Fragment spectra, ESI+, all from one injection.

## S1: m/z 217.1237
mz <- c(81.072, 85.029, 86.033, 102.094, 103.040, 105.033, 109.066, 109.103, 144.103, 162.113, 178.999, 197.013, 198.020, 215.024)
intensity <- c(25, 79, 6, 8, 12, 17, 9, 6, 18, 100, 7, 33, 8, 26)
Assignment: Small ions: 109.103 C8H13+, 85.029 C4H5O2+, 81.072 C6H9+. tR 200 s.

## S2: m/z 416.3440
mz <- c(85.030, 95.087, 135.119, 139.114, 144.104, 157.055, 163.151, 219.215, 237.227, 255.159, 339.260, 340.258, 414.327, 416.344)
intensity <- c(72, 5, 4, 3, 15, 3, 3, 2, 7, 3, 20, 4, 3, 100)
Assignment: Small ions: 95.087 C7H11+, 85.030 C4H5O2+. tR 336 s.

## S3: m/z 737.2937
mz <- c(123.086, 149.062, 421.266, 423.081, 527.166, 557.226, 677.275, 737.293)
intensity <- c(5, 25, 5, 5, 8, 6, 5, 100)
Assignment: Neutral losses: C2H4O2 to 677.275, C6H12O6 to 557.226. tR 259 s.

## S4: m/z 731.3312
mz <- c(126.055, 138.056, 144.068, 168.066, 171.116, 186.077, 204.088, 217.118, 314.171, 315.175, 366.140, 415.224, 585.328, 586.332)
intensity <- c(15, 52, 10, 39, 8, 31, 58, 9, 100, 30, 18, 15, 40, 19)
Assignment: Ranked ion formulas (unconfirmed): C39H47N4O10+ (100% of fragment height). tR 142 s.

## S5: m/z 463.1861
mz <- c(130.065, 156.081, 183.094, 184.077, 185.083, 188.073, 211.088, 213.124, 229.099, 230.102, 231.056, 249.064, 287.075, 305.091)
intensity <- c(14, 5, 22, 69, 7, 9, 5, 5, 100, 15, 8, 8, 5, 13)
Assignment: Ranked ion formulas (unconfirmed): C26H27N2O6+ (94% of fragment height). tR 180 s.

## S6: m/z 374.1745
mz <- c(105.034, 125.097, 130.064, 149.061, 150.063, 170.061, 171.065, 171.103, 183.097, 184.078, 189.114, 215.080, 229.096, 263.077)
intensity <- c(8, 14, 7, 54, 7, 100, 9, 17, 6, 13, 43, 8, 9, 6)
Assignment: Ranked ion formulas (unconfirmed): C16H28N3O5S+ (97% of fragment height). tR 212 s.

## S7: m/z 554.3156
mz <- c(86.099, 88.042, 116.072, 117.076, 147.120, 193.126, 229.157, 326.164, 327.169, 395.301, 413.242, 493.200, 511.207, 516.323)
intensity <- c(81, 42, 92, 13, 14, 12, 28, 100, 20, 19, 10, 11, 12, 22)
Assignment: Small ions: 116.072 C5H10NO2+. tR 314 s.

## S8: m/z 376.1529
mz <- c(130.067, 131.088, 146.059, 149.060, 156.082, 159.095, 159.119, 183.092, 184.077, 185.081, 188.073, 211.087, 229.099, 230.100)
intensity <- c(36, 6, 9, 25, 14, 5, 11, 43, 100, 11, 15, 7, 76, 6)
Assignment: Ranked ion formulas (unconfirmed): C15H26N3O6S+ (100% of fragment height). tR 189 s.

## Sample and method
Organism: Homo sapiens
Acquired on: maXis
Preparation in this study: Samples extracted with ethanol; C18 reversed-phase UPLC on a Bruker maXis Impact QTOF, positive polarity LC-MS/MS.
Sample metadata: method: C18 RP-UPLC maXis Impact positive mode; clinical group: healthy late preterm infant; material: feces
